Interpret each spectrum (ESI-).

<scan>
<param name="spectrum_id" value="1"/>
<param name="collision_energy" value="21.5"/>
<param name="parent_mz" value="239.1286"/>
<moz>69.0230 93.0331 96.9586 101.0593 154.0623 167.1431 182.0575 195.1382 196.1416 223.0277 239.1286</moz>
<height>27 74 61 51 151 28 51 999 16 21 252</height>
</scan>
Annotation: C13H19O4-; most likely C13H20O4 as [M-H]-. No structure assigned. This scan alone may not settle the call. (p = 0.81). It comes off at 70 s.
Fragment ions: 195.1382 C12H19O2-; 239.1286 C13H19O4- precursor

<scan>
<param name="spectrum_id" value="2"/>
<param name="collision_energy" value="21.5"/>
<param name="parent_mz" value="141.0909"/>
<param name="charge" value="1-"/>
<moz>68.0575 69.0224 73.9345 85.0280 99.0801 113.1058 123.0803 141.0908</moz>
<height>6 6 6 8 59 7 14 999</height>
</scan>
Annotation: Precursor loses H2O to 123.0803, C2H2O to 99.0801, C4H8 to 85.0280. It comes off at 69 s.

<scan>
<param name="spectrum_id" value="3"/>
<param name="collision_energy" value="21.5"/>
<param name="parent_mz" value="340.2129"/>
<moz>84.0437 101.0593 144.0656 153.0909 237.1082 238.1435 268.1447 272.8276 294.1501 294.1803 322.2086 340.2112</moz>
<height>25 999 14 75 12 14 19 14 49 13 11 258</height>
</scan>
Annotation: C18H30NO5-; most likely C18H31NO5 as [M-H]-. No structure assigned. Some main peaks are unassigned, so the spectrum may be mixed. It comes off at 69 s.

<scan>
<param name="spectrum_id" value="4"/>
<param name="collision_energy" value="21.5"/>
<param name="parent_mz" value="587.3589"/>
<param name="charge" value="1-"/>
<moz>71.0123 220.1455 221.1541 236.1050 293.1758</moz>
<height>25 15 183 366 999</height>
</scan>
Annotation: Best ion formula, uncertain: C34H51O8-. (p = 0.77). It comes off at 70 s.
Fragment ions: 221.1541 C14H21O2-; 236.1050 C13H16O4-•; 293.1758 C17H25O4-

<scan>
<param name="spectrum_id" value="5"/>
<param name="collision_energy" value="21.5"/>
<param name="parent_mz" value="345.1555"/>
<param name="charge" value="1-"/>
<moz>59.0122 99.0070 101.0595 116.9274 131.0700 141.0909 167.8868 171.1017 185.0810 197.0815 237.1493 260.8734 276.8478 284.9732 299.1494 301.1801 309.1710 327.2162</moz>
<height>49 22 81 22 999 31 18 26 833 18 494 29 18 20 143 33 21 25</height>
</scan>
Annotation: Best ion formula, uncertain: C16H25O8-. (p = 0.77). It comes off at 70 s.
Fragment ions: 185.0810 C9H13O4-; 237.1493 C14H21O3-; 299.1494 C15H23O6-

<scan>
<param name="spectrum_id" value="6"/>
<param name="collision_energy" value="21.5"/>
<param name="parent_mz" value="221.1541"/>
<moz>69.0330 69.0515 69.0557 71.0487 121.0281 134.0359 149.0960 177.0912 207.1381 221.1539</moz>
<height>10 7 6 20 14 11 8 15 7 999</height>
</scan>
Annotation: Best ion formula, uncertain: C14H21O2-. This scan alone may not settle the call. The spectrum may be mixed. It comes off at 70 s.

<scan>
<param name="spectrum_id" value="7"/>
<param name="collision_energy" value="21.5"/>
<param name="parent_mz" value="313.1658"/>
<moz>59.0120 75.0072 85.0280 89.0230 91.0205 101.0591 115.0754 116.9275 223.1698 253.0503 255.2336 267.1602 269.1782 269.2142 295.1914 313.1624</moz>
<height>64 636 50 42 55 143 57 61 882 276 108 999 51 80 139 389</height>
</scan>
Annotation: Best ion formula, uncertain: C16H25O6-. (p = 0.64). It comes off at 69 s.
Fragment ions: 115.0754 C6H11O2-; 223.1698 C14H23O2-; 267.1602 C15H23O4-; 313.1624 C16H25O6- precursor

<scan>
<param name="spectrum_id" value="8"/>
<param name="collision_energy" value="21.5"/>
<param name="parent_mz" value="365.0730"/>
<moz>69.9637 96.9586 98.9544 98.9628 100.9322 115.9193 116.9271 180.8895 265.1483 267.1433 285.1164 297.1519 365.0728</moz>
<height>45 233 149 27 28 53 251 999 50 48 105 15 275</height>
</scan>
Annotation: Reads as inorganic or metal-containing ion. (p = 0.80). It comes off at 74 s.

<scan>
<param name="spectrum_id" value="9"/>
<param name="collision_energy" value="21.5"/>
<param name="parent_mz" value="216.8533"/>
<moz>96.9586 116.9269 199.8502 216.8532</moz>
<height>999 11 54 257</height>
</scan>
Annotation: Reads as inorganic or metal-containing ion. This scan alone may not settle the call. (p = 0.78) The spectrum may be mixed. It comes off at 68 s.

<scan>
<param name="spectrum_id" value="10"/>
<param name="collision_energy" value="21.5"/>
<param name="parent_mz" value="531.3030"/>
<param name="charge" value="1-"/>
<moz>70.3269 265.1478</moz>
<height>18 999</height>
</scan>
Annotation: Ion formula C24H51O8S2-; adduct and structure open. Class: Organic sulfuric acids and derivatives. Another ion of the same compound would help confirm this. (p = 0.98). It comes off at 73 s.
Fragment ions: 265.1478 C12H25O4S-

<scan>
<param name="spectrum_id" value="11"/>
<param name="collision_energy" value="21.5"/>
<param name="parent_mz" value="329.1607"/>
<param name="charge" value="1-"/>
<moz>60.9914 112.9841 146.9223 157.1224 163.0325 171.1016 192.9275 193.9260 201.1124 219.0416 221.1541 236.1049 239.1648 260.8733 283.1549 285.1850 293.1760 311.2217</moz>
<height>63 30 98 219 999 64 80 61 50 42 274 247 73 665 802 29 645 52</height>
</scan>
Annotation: Best ion formula, uncertain: C16H25O7-. The spectrum may be mixed. It comes off at 69 s.

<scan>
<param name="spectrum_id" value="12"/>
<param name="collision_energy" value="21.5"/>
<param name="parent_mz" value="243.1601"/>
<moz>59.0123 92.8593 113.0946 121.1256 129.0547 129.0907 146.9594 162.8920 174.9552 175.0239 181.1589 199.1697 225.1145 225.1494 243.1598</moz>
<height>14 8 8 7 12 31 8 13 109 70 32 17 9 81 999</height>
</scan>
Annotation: Best ion formula, uncertain: C13H23O4-. This scan alone may not settle the call. It comes off at 68 s.

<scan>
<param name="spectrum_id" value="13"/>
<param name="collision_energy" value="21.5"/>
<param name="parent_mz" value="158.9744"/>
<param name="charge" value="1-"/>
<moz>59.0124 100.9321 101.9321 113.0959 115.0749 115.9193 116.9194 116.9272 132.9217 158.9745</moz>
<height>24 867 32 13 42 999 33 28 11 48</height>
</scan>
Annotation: Reads as inorganic or metal-containing ion. (p = 0.80). It comes off at 67 s.

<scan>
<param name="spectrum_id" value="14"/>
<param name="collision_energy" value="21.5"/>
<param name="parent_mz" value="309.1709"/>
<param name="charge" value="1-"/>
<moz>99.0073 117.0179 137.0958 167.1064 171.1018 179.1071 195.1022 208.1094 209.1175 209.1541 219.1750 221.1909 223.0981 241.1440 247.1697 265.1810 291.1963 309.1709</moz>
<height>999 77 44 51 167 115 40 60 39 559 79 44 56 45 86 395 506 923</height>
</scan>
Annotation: Ion formula C17H25O5-; adduct and structure open. It comes off at 67 s.

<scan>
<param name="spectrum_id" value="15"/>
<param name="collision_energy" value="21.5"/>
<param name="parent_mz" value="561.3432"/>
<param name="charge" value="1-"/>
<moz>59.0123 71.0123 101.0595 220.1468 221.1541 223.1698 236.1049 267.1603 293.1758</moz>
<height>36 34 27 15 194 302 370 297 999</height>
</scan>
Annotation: Best ion formula, uncertain: C32H49O8-. (p = 0.57). It comes off at 71 s.
Fragment ions: 221.1541 C14H21O2-; 223.1698 C14H23O2-; 236.1049 C13H16O4-•; 267.1603 C15H23O4-; 293.1758 C17H25O4-

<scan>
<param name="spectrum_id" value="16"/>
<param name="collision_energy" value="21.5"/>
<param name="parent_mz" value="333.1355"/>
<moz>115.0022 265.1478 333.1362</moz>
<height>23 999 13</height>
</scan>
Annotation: [M-H+HCOONa]- of C12H26O4S; probably Dodecyl sulfate, CCCCCCCCCCCCOS(=O)(=O)O or a near isomer. Class: Organic sulfuric acids and derivatives. Another ion of the same compound would help confirm this. (p = 0.85). It comes off at 72 s.
Fragment ions: 265.1478 C12H25O4S-; 333.1362 C13H26NaO6S- precursor

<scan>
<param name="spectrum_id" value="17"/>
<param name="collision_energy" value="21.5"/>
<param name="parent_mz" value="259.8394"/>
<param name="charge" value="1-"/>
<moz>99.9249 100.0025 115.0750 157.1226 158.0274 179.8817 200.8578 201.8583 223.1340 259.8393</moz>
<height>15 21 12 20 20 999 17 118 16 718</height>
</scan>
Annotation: Reads as inorganic or metal-containing ion. (p = 0.80). It comes off at 69 s.

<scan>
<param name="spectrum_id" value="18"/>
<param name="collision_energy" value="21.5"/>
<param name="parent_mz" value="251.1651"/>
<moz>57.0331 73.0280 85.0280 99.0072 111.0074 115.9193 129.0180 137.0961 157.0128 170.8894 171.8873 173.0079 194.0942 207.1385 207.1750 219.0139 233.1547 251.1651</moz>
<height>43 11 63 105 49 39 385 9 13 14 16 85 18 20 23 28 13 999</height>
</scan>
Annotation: Best ion formula, uncertain: C15H23O3-. The spectrum may be mixed. It comes off at 73 s.

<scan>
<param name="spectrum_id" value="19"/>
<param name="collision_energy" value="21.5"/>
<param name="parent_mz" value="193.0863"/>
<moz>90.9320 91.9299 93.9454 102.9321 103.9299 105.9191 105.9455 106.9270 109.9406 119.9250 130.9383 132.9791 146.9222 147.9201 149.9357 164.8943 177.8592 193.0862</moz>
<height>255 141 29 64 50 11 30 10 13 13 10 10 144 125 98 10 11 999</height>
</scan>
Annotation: Reads as inorganic or metal-containing ion. (p = 0.80) The spectrum may be mixed. It comes off at 67 s.

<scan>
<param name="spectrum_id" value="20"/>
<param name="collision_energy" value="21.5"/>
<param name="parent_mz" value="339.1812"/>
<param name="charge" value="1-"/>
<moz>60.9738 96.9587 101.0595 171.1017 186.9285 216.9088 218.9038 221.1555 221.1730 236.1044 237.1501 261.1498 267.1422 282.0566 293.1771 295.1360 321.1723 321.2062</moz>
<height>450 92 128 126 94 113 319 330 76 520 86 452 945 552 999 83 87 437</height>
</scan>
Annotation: Ion formula C18H27O6-; adduct and structure open. This scan alone may not settle the call. It comes off at 69 s.

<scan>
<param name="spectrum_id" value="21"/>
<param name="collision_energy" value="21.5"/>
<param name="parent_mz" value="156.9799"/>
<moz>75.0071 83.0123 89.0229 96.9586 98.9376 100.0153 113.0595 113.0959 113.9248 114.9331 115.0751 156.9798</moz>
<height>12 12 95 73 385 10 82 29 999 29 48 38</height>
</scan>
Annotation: Reads as inorganic or metal-containing ion. (p = 0.80). It comes off at 68 s.

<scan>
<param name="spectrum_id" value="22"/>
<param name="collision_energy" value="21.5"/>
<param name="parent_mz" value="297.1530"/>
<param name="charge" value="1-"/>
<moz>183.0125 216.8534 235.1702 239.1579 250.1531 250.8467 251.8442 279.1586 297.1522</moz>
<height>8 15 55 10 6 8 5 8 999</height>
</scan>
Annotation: C16H25O3S-; most likely C16H26O3S as [M-H]-. No structure assigned. Class: Benzene and substituted derivatives. This scan alone may not settle the call. (p = 0.72). It comes off at 74 s.
Fragment ions: 183.0125 C8H7O3S-; 235.1702 C15H23O2-; 297.1522 C16H25O3S- precursor

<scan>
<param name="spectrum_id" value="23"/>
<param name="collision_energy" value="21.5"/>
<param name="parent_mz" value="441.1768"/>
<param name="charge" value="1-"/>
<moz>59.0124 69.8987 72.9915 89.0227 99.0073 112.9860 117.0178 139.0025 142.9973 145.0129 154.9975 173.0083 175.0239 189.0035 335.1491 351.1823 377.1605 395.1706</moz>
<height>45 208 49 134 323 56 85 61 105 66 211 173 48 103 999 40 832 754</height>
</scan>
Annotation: Best ion formula, uncertain: C21H29O10-. (p = 0.89). It comes off at 74 s.
Fragment ions: 173.0083 C6H5O6-; 175.0239 C6H7O6-; 189.0035 C6H5O7-; 335.1491 C18H23O6-; 377.1605 C20H25O7-; 395.1706 C20H27O8-

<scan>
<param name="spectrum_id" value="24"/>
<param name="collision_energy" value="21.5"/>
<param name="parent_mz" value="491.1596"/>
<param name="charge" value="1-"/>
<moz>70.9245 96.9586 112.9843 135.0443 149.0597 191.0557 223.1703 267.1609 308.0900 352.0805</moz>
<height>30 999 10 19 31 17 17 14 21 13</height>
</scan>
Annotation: Formula candidates: C23H28FN4O3S2- (82% of fragment height). It comes off at 68 s.

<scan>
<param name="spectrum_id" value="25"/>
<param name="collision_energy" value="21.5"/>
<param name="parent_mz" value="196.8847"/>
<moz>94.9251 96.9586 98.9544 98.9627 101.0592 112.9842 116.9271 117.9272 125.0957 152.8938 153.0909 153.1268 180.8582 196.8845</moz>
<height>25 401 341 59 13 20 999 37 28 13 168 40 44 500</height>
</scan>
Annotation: Reads as inorganic or metal-containing ion. (p = 0.80) The spectrum may be mixed. It comes off at 67 s.

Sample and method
Sample origin: Solanum lycopersicum
Acquired on: Thermo Q Exactive Plus Orbitrap
Preparation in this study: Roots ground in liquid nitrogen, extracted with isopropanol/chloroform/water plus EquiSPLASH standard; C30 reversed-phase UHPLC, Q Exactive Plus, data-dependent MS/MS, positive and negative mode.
This injection: extract: isopropanol/chloroform/methanol lipid extraction; material: roots; strain: Moneymaker; method: C30 reversed phase, negative mode; treatment: hypoxia (48 h waterlogging)
Title: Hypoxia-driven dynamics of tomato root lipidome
